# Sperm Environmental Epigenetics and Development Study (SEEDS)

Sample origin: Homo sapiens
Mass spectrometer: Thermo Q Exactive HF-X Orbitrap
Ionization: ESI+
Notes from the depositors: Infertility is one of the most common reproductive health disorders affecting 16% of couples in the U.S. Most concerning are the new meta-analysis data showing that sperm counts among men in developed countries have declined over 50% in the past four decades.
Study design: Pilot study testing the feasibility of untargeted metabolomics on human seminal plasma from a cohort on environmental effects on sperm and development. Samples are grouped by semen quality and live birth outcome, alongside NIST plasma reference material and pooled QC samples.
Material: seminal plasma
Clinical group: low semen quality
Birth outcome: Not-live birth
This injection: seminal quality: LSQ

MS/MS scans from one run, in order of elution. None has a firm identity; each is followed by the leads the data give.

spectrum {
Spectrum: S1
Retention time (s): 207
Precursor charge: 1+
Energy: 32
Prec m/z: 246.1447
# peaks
'69.070' '0.114' [C5H9+], '70.029' '0.045' [C3H4NO+], '85.040' '0.047' [C3H5N2O+], '86.096' '0.218' [C5H12N+], '87.055' '0.462' [C3H7N2O+], '98.024' '0.068' [C4H4NO2+], '110.024' '0.227' [C5H4NO2+], '113.108' '0.094' [C6H13N2+],
'124.040' '0.061' [C6H6NO2+], '132.102' '0.215' [C6H14NO2+], '141.102' '0.581' [C7H13N2O+], '155.118' '0.072' [C8H15N2O+ (C2H5NO3 lost)], '166.086' '0.852' [C9H12NO2+ (CH8N2O2 lost)], '169.097' '0.079' [C8H13N2O2+ (C2H7NO2 lost)], '183.113' '0.127' [C9H15N2O2+ (CH5NO2 lost)], '187.108' '0.651' [C8H15N2O3+ (C2H5NO lost)],
'200.139' '0.312' [C9H18N3O2+ (CH2O2 lost)], '211.108' '0.104' [C10H15N2O3+ (H2O + NH3 lost)], '212.092' '1.000', '228.135' '0.075' [C10H18N3O3+ (H2O lost)], '229.118' '0.550' [C10H17N2O4+ (NH3 lost)], '246.143' '0.140' [C10H20N3O4+ (precursor)]
}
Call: C10H20N3O4+; most likely C10H19N3O4 as [M+H]+. No structure assigned.
Candidates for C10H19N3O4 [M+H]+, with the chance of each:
- Asparaginyl-Isoleucine, CCC(C)C(NC(=O)C(N)CC(N)=O)C(=O)O: 0.18
- Asn-Leu, CC(C)CC(NC(=O)C(N)CC(N)=O)C(=O)O: 0.04
- not listed: 0.78

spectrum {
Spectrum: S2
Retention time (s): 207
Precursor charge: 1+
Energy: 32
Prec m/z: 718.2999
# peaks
'70.065' '0.166' [C4H8N+], '74.060' '0.051' [C3H8NO+], '84.044' '0.059' [C4H6NO+], '102.055' '0.066' [C4H8NO2+], '112.087' '0.060' [C5H10N3+], '113.071' '0.102' [C5H9N2O+], '115.087' '0.044' [C5H11N2O+], '116.071' '0.101' [C5H10NO2+],
'158.093' '0.137' [C6H12N3O2+], '175.119' '0.361' [C6H15N4O2+], '196.108' '0.068' [C9H14N3O2+], '197.093' '0.050' [C9H13N2O3+], '214.119' '0.079' [C9H16N3O3+], '224.103' '0.127' [C10H14N3O3+], '242.113' '0.072' [C10H16N3O4+], '269.126' '0.057' [C12H13N8+],
'287.135' '0.050' [C11H19N4O5+], '304.161' '0.220' [C11H22N5O5+], '534.255' '0.073', '631.264' '0.074', '674.311' '1.000' [C26H44N9O12+ (CO2 lost)], '718.300' '0.086' [C27H44N9O14+ (precursor)]
}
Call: C27H44N9O14+; most likely C27H43N9O14 as [M+H]+. No structure assigned. Class: Polypeptides.

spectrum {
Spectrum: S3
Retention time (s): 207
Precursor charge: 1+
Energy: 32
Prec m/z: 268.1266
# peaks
'84.045' '0.016', '120.081' '0.147' [C8H10N+], '121.084' '0.191', '136.061' '0.047' [C4H10NO4+], '138.016' '0.032' [C4H5NNaO3+], '155.043' '0.719' [C4H8N2NaO3+], '251.101' '0.016', '268.127' '1.000' [C10H19N3NaO4+ (precursor)]
}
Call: C10H19N3NaO4+; most likely C10H19N3O4 as [M+Na]+. No structure assigned.
Candidates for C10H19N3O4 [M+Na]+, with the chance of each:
- Ile-Asn, CCC(C)C(N)C(=O)NC(CC(N)=O)C(=O)O: 0.09
- leucylasparagine, CC(C)CC(N)C(=O)NC(CC(N)=O)C(=O)O: 0.05
- not listed: 0.86

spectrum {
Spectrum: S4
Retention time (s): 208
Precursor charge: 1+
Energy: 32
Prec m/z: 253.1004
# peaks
'120.081' '1.000' [C8H10N+], '209.111' '0.063' [C11H17N2S+ (CO2 lost)], '253.100' '0.954' [C12H17N2O2S+ (precursor)]
}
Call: Ion formula probably C12H17N2O2S+. The spectrum may be mixed.
Candidates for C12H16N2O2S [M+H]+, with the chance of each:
- CN(C)c1ccc(C2NC(C(=O)O)CS2)cc1: 0.13
- not listed: 0.87

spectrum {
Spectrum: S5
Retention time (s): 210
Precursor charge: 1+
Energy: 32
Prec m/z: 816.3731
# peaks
'84.044' '0.109' [C4H6NO+], '84.081' '0.368' [C5H10N+], '102.055' '0.275' [C4H8NO2+], '129.102' '1.000' [C6H13N2O+], '130.051' '0.051', '147.077' '0.057' [C5H11N2O3+], '155.118' '0.036', '185.094' '0.040',
'195.077' '0.057' [C9H11N2O3+], '213.087' '0.043' [C9H13N2O4+], '218.113' '0.037', '240.136' '0.229' [C13H20O4+•], '241.083' '0.073', '259.094' '0.056', '324.119' '0.048' [C14H18N3O6+], '342.131' '0.066' [C15H16N7O3+],
'346.206' '0.080', '471.182' '0.035', '475.246' '0.034', '652.294' '0.067', '670.309' '0.113', '816.375' '0.303' [C33H54N9O15+ (precursor)]
}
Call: Ion formula probably C33H54N9O15+.

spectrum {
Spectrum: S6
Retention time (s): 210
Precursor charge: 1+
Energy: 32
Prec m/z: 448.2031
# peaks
'84.044' '0.612' [C4H6NO+], '102.055' '0.644' [C4H8NO2+], '128.035' '0.127' [C5H6NO3+], '130.050' '0.514' [C5H8NO3+], '147.077' '0.196' [C5H11N2O3+], '148.061' '0.795' [C5H10NO4+], '185.092' '0.292' [C8H13N2O3+], '187.108' '0.185' [C8H15N2O3+],
'211.071' '0.339' [C9H11N2O4+], '213.087' '0.230' [C9H13N2O4+], '227.104' '0.198' [C10H15N2O4+], '229.082' '0.842' [C9H13N2O5+], '234.109' '0.347' [C8H16N3O5+], '241.082' '0.374' [C10H13N2O5+], '255.097' '0.128' [C11H15N2O5+], '257.077' '1.000' [C10H13N2O6+],
'259.092' '0.914' [C10H15N2O6+], '273.108' '0.502' [C11H17N2O6+], '277.102' '0.340' [C10H17N2O7+], '301.103' '0.215' [C12H17N2O7+], '386.122' '0.141', '404.128' '0.183'
}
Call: C17H30N5O9+; most likely C17H29N5O9 as [M+H]+. No structure assigned. A better scan would help confirm this. The spectrum may be mixed.
Candidates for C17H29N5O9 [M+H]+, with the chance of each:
- CC(C)C(NC(=O)C(N)CC(=O)O)C(=O)NC(CO)C(=O)NC(CCC(N)=O)C(=O)O (in silico): 0.16
- not listed: 0.84

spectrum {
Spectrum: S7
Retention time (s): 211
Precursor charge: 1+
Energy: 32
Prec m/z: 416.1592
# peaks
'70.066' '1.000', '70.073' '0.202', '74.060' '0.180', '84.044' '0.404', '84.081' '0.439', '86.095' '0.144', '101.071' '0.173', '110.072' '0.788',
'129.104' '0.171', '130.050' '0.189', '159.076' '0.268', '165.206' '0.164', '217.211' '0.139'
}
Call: Fragments with one fitting formula: 159.076 C6H11N2O3+, 130.050 C5H8NO3+, 101.071 C4H9N2O+, 84.081 C5H10N+, 84.044 C4H6NO+, 74.060 C3H8NO+, 70.066 C4H8N+. Possible markers: 84.081 (lysine or pipecolate immonium), 84.044 (glutamate or glutamine fragment), 70.066 (proline immonium).

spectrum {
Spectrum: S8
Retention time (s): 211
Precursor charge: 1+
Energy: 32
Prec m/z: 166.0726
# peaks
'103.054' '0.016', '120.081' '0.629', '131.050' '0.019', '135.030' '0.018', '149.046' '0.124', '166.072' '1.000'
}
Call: Ion formula probably C6H8N5O+. The spectrum may be mixed.

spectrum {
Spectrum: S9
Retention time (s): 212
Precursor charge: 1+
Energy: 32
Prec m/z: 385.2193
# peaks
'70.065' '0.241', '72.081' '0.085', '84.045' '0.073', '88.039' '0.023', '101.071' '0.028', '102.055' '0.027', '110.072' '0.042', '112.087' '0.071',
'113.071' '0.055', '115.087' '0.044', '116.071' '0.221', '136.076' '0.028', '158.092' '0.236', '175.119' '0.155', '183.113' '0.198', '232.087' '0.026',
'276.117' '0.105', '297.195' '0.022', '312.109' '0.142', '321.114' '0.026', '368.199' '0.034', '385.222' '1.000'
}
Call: Fragments with one fitting formula: 158.092 C6H12N3O2+, 136.076 C8H10NO+, 116.071 C5H10NO2+, 115.087 C5H11N2O+, 113.071 C5H9N2O+, 112.087 C5H10N3+, 110.072 C5H8N3+, 102.055 C4H8NO2+, 101.071 C4H9N2O+, 88.039 C3H6NO2+, 84.045 C4H6NO+, 72.081 C4H10N+, 70.065 C4H8N+. Possible markers: 110.072 (histidine immonium), 84.045 (glutamate or glutamine fragment), 70.065 (proline immonium). Ranked ion formulas (unconfirmed): C16H29N6O5+ (score 0.41, explains 78%). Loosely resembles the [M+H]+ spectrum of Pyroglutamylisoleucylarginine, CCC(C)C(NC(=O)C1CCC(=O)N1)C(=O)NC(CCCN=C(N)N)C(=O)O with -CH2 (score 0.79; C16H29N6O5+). The spectrum may be mixed.

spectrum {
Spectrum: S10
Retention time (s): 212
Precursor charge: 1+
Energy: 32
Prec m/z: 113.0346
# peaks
'70.029' '0.216' [C3H4NO+ (HNCO lost)], '95.024' '0.024' [C4H3N2O+ (H2O lost)], '96.008' '0.165' [C4H2NO2+ (NH3 lost)], '113.035' '1.000' [C4H5N2O2+ (precursor)]
}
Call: [M+H]+ of C4H4N2O2; probably Uracil, O=c1cc[nH]c(=O)[nH]1 or a near isomer.
Candidates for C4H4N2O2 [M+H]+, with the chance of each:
- Uracil, O=c1cc[nH]c(=O)[nH]1: 0.40
- not listed: 0.60

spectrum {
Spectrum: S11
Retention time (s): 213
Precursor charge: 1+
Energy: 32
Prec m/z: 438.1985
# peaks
'83.060' '0.344' [C4H7N2+], '84.044' '0.826' [C4H6NO+], '101.071' '0.227' [C4H9N2O+], '128.082' '0.559' [C5H10N3O+], '129.066' '0.920' [C5H9N2O2+], '136.076' '0.575' [C8H10NO+], '146.092' '0.241' [C5H12N3O2+], '165.055' '0.288' [C9H9O3+],
'182.081' '0.999' [C9H12NO3+], '195.076' '0.170' [C9H11N2O3+], '211.119' '0.431' [C9H15N4O2+], '212.103' '0.312' [C9H14N3O3+], '223.071' '0.108' [C10H11N2O4+], '239.114' '0.482' [C10H15N4O3+], '240.098' '1.000' [C10H14N3O4+], '247.108' '0.214' [C13H15N2O3+],
'257.125' '0.258' [C10H17N4O4+], '292.130' '0.117' [C14H18N3O4+], '293.112' '0.255', '403.161' '0.145' [C19H23N4O6+ (H2O + NH3 lost)], '404.146' '0.156', '420.188' '0.887' [C19H26N5O6+ (H2O lost)]
}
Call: Tentatively NC(=O)CCC(N)C(=O)NC(CCC(N)=O)C(=O)NC(Cc1ccc(O)cc1)C(=O)O or a related isomer (C19H27N5O7, [M+H]+).
Candidates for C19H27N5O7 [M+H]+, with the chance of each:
- NC(=O)CCC(N)C(=O)NC(CCC(N)=O)C(=O)NC(Cc1ccc(O)cc1)C(=O)O: 0.65
- not listed: 0.35

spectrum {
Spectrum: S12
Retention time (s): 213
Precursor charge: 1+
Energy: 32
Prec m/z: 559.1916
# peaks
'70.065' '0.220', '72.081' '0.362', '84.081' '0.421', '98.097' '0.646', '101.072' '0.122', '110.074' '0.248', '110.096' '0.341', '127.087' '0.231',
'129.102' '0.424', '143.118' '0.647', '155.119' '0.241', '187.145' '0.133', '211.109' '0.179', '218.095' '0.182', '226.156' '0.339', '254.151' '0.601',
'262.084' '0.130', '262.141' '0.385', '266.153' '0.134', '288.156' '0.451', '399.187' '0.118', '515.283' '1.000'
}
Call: Fragments with one fitting formula: 143.118 C7H15N2O+, 129.102 C6H13N2O+, 110.096 C7H12N+, 101.072 C4H9N2O+, 98.097 C6H12N+, 84.081 C5H10N+, 72.081 C4H10N+, 70.065 C4H8N+. Possible markers: 84.081 (lysine or pipecolate immonium), 70.065 (proline immonium).

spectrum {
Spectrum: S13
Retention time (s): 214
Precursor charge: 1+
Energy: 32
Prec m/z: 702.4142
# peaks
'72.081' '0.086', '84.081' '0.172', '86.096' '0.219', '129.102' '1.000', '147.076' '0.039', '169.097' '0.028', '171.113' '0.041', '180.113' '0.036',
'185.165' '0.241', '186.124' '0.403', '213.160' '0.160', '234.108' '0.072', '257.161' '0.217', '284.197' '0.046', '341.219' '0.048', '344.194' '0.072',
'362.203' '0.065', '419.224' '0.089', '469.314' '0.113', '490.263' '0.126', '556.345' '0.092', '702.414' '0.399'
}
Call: Fragments with one fitting formula: 129.102 C6H13N2O+, 86.096 C5H12N+, 84.081 C5H10N+, 72.081 C4H10N+. Possible markers: 86.096 (leucine or isoleucine immonium), 84.081 (lysine or pipecolate immonium).

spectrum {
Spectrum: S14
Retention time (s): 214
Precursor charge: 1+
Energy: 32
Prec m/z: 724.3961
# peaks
'208.106' '0.013', '267.142' '0.016' [C7H19N6O5+], '278.185' '0.021', '279.145' '0.018' [C13H19N4O3+], '324.191' '0.019', '335.205' '0.066', '363.201' '0.016', '380.226' '0.311',
'381.211' '0.214', '384.189' '0.016', '491.295' '0.231', '509.304' '0.068', '534.335' '0.032', '550.330' '0.109', '560.322' '0.019', '566.333' '0.014',
'578.325' '0.045', '596.338' '0.246', '679.372' '0.059', '706.396' '0.013', '707.371' '0.030' [C30H52N8NaO10+ (NH3 lost)], '724.397' '1.000' [C30H55N9NaO10+ (precursor)]
}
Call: Ion formula probably C30H55N9NaO10+.

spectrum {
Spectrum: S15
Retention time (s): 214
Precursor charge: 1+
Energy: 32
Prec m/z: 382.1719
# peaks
'72.081' '0.040' [C4H10N+], '84.044' '0.073' [C4H6NO+], '84.080' '0.074' [C5H10N+], '86.096' '0.082' [C5H12N+], '95.060' '0.039', '98.096' '0.382' [C6H12N+], '102.055' '0.041' [C4H8NO2+], '110.072' '0.516' [C5H8N3+],
'129.102' '0.047' [C6H13N2O+], '136.088' '0.378' [C9H12O+•], '164.082' '0.067' [C8H10N3O+], '164.119' '0.099' [C9H14N3+], '176.119' '0.078' [C10H14N3+], '195.088' '0.036', '213.098' '0.056' [C8H13N4O3+], '220.108' '1.000' [C11H14N3O2+],
'235.155' '0.814' [C12H19N4O+], '239.113' '0.376' [C10H15N4O3+], '263.151' '0.214' [C13H19N4O2+], '277.130' '0.195' [C13H17N4O3+], '338.182' '0.487' [C15H24N5O4+ (CO2 lost)], '372.668' '0.075'
}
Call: Ion formula probably C16H24N5O6+. Another ion of the same compound would help confirm this.

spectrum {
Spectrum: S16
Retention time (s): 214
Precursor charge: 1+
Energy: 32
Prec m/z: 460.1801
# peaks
'70.065' '0.131' [C4H8N+], '72.081' '0.378' [C4H10N+], '84.045' '0.561' [C4H6NO+], '84.081' '0.454' [C5H10N+], '101.071' '0.223' [C4H9N2O+], '102.055' '0.385' [C4H8NO2+], '110.072' '0.738' [C5H8N3+], '123.053' '0.112' [C4H8N2NaO+],
'129.102' '0.655' [C6H13N2O+], '130.105' '0.115', '136.076' '0.303' [C8H10NO+], '145.061' '0.134' [C5H9N2O3+], '169.059' '0.129' [C5H10N2NaO3+], '185.092' '0.329' [C8H13N2O3+], '213.087' '0.115' [C9H13N2O4+], '229.083' '0.343' [C9H13N2O5+],
'240.136' '0.119' [C14H19NNaO+], '262.140' '0.162' [C10H20N3O5+], '279.105' '0.125', '280.088' '0.107' [C7H14N5O7+], '297.117' '0.739' [C10H18N4NaO5+], '460.178' '1.000' [C19H27N5NaO7+ (precursor)]
}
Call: Tentatively NC(=O)CCC(N)C(=O)NC(CCC(N)=O)C(=O)NC(Cc1ccc(O)cc1)C(=O)O or a related isomer (C19H27N5O7, [M+Na]+). Another ion of the same compound would help confirm this.

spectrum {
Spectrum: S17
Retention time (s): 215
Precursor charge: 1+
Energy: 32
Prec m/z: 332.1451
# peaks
'60.045' '0.197' [C2H6NO+], '70.066' '0.253' [C4H8N+], '72.081' '1.000' [C4H10N+], '84.044' '0.517' [C4H6NO+], '84.081' '0.422' [C5H10N+], '98.097' '0.233' [C6H12N+], '102.055' '0.377' [C4H8NO2+], '110.072' '0.281' [C5H8N3+],
'112.088' '0.125' [C5H10N3+], '129.103' '0.152' [C6H13N2O+], '130.068' '0.348', '142.086' '0.729' [C7H12NO2+], '151.049' '0.221', '152.032' '0.169', '163.072' '0.143' [C5H11N2O4+], '169.059' '0.331',
'171.150' '0.261' [C9H19N2O+], '183.114' '0.272' [C9H15N2O2+], '184.117' '0.175', '185.129' '0.211' [C9H17N2O2+], '229.118' '0.575' [C10H17N2O4+], '257.110' '0.294'
}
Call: Ion formula probably C13H22N3O7+.

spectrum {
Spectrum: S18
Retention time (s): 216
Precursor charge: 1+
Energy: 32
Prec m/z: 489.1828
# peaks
'60.045' '0.110' [C2H6NO+], '70.065' '0.227' [C4H8N+], '72.081' '0.223' [C4H10N+], '84.044' '0.767' [C4H6NO+], '84.081' '0.432' [C5H10N+], '101.071' '0.133' [C4H9N2O+], '102.055' '1.000' [C4H8NO2+], '110.071' '0.291' [C5H8N3+],
'129.103' '0.694' [C6H13N2O+], '130.050' '0.436' [C5H8NO3+], '141.066' '0.144' [C6H9N2O2+], '148.060' '0.467' [C5H10NO4+], '159.077' '0.227' [C6H11N2O3+], '185.093' '0.132' [C8H13N2O3+], '187.072' '0.226' [C7H11N2O4+], '195.078' '0.204',
'213.084' '0.179', '240.137' '0.128' [C14H16N4+•], '241.083' '0.346' [C10H13N2O5+], '259.093' '0.463' [C10H15N2O6+], '262.143' '0.182' [C13H18N4O2+•], '324.117' '0.121'
}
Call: C19H29N4O11+; most likely C19H28N4O11 as [M+H]+. No structure assigned.
Candidates, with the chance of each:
- CC(O)C(NC(=O)C1CCC(=O)N1)C(=O)NC(CCC(=O)O)C(=O)NC(CCC(=O)O)C(=O)O as [M+H]+ (in silico): 0.08
- CC(O)C(NC(=O)C(N)CCC(=O)O)C(=O)NC(CCC(=O)O)C(=O)NC(CCC(=O)O)C(=O)O as [M+H-H2O]+ (in silico): 0.04
- not listed: 0.88

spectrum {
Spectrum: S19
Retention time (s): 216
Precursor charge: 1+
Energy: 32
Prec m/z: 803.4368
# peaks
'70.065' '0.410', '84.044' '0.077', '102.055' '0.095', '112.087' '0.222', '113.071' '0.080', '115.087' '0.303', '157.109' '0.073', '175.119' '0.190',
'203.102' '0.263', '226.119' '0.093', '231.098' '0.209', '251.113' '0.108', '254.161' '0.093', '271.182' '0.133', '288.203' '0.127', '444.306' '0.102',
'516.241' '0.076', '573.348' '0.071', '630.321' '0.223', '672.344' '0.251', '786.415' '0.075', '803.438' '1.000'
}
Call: Fragments with one fitting formula: 157.109 C6H13N4O+, 115.087 C5H11N2O+, 113.071 C5H9N2O+, 112.087 C5H10N3+, 102.055 C4H8NO2+, 84.044 C4H6NO+, 70.065 C4H8N+. Possible markers: 84.044 (glutamate or glutamine fragment), 70.065 (proline immonium).

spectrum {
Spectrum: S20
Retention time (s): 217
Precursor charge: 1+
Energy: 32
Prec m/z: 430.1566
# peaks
'70.065' '0.037', '84.044' '0.022', '110.072' '0.050' [C5H8N3+], '112.087' '0.024', '152.057' '1.000' [C5H6N5O+], '407.670' '0.113', '408.170' '0.046'
}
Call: C16H24N5O9+; most likely C16H23N5O9 as [M+H]+. No structure assigned.

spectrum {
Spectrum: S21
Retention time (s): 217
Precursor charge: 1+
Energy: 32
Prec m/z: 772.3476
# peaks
'55.054' '0.071' [C4H7+], '72.081' '0.924' [C4H10N+], '84.045' '0.248' [C4H6NO+], '84.081' '0.423' [C5H10N+], '101.071' '0.301' [C4H9N2O+], '129.102' '1.000' [C6H13N2O+], '209.055' '0.151' [C9H9N2O4+], '227.066' '0.409' [C9H11N2O5+],
'228.133' '0.071', '239.150' '0.368' [C11H19N4O2+], '240.134' '0.445' [C11H18N3O3+], '245.112' '0.082', '257.161' '0.095' [C11H21N4O3+], '262.140' '0.385' [C10H20N3O5+], '284.088' '0.306' [C11H14N3O6+], '337.151' '0.158' [C15H21N4O5+],
'355.161' '0.365', '372.188' '0.138', '373.171' '0.180', '383.156' '0.333', '390.199' '0.097', '772.346' '0.628' [C31H50N9O14+ (precursor)]
}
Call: C31H50N9O14+; most likely C31H49N9O14 as [M+H]+. No structure assigned.
Candidates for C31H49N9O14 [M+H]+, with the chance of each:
- CC(C)C(NC(=O)CNC(=O)C(CC(=O)O)NC(=O)C1CCC(=O)N1)C(=O)NC(CCC(N)=O)C(=O)NC(CCCCN)C(=O)NC(CC(=O)O)C(=O)O (in silico): 0.15
- not listed: 0.85

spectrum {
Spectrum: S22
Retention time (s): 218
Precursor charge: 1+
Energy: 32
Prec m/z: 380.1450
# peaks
'60.045' '0.221' [C2H6NO+], '84.044' '1.000' [C4H6NO+], '84.081' '0.368' [C5H10N+], '102.055' '0.322' [C4H8NO2+], '107.049' '0.311' [C7H7O+], '110.071' '0.947' [C5H8N3+], '112.112' '0.224' [C7H14N+], '129.102' '0.248' [C6H13N2O+],
'130.050' '0.583' [C5H8NO3+], '136.073' '0.383', '147.045' '0.521' [C9H7O2+], '147.077' '0.265' [C5H11N2O3+], '160.076' '0.375' [C10H10NO+], '162.091' '0.487' [C10H12NO+], '173.092' '0.187' [C7H13N2O3+], '195.087' '0.159' [C7H15O6+],
'206.081' '0.435' [C11H12NO3+], '234.123' '0.235' [C12H16N3O2+], '249.171' '0.208', '276.087' '0.210' [C14H14NO5+], '277.167' '0.179', '323.667' '0.351'
}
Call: Ion formula probably C17H22N3O7+. The spectrum may be mixed.
